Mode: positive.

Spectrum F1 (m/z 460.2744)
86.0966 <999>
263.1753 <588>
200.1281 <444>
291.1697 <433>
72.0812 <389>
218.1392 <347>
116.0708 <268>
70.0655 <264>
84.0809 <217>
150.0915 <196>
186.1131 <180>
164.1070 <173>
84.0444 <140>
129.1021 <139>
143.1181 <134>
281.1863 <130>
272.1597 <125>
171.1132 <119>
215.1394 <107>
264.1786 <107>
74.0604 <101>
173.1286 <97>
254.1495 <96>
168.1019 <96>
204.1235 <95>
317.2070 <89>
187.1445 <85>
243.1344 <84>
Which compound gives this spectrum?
Likely formula C20H37N5O7 ([M+H]+, ion C20H38N5O7+). A better scan would help confirm this. Retention 1.8 min.

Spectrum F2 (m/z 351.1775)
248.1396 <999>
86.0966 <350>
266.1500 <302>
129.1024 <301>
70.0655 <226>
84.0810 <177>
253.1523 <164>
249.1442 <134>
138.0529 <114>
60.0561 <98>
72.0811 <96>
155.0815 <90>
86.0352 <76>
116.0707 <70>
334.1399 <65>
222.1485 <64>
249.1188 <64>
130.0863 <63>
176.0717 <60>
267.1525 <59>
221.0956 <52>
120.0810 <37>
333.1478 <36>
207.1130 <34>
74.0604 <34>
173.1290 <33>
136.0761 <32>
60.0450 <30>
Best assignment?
Tentative composition C14H28N3O5S+. What was isolated is the M+1 isotope of that ion. Retention 1.8 min.

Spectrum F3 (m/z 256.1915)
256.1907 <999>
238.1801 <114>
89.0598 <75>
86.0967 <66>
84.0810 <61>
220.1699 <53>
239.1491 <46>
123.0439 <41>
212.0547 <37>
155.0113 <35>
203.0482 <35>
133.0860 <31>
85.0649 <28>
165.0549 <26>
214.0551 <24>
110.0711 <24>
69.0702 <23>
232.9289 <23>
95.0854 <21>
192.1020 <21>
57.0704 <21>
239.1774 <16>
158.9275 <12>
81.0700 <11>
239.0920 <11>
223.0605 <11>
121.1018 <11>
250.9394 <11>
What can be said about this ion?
Mass differences fit H2O to 238.1801, 2 H2O to 220.1699. Likely formula C14H25NO3 ([M+H]+, ion C14H26NO3+). Retention 1.8 min.

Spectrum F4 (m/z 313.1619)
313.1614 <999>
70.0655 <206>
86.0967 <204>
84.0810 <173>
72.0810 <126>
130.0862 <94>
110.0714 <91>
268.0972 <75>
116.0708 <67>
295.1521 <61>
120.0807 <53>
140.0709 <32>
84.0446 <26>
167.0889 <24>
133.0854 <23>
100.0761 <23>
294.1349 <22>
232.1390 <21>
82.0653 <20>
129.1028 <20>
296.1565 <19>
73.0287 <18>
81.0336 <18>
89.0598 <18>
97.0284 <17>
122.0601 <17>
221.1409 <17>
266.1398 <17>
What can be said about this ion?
Mass differences fit H2O to 295.1521. Low-mass fragments fit 110.0714 C5H8N3+, 86.0967 C5H12N+, 84.0810 C5H10N+, 72.0810 C4H10N+, 70.0655 C4H8N+. Possible markers: 110.0714 (histidine immonium), 86.0967 (leucine or isoleucine immonium), 84.0810 (lysine or pipecolate immonium). Formula candidates: C12H21N6O4+ (85% of fragment height). Top candidate: [M+H]+ of C12H20N6O4. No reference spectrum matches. Retention 1.8 min.

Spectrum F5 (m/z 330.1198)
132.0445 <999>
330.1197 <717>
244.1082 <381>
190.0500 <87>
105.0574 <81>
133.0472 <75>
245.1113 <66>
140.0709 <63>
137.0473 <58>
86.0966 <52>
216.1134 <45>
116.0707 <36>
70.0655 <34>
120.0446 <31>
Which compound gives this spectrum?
Low-mass fragments fit 140.0709 C7H10NO2+, 86.0966 C5H12N+. Formula: undetermined. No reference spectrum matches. Retention 1.9 min.

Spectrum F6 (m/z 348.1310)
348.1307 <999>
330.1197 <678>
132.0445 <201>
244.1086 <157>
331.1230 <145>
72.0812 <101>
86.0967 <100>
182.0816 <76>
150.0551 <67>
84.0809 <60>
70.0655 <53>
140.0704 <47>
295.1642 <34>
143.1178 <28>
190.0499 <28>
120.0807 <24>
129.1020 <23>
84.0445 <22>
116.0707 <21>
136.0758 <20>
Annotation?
Mass differences fit H2O to 330.1197. Low-mass fragments fit 86.0967 C5H12N+, 84.0809 C5H10N+, 72.0812 C4H10N+, 70.0655 C4H8N+. Formula: undetermined. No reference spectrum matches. Retention 1.9 min.

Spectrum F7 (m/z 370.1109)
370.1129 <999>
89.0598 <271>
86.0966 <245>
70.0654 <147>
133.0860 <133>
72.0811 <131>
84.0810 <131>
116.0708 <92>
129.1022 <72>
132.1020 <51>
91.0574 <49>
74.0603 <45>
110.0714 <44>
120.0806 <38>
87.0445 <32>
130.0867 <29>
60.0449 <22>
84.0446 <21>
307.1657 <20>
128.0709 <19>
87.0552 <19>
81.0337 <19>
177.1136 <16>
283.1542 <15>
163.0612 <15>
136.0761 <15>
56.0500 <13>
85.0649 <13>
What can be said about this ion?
Low-mass fragments fit 133.0860 C6H13O3+, 89.0598 C4H9O2+, 86.0966 C5H12N+, 72.0811 C4H10N+, 70.0654 C4H8N+. Possible markers: 133.0860 (polyethylene glycol unit), 89.0598 (polyethylene glycol unit), 86.0966 (leucine or isoleucine immonium). Formula: undetermined. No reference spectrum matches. Retention 1.9 min.

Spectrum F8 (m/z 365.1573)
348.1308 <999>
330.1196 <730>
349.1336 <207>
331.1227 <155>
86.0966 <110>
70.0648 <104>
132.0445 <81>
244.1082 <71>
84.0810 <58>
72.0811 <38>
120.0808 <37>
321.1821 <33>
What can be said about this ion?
Mass differences fit NH3 to 348.1308, H2O + NH3 to 330.1196. Low-mass fragments fit 86.0966 C5H12N+, 84.0810 C5H10N+, 70.0648 C4H8N+. Formula: undetermined. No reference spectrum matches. Retention 1.9 min.

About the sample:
Organism: Mus musculus
Acquired on: Q Exactive
Method: C18 UHPLC, Q Exactive, positive mode
Material: feces
Strain: C57BL/6N
Title: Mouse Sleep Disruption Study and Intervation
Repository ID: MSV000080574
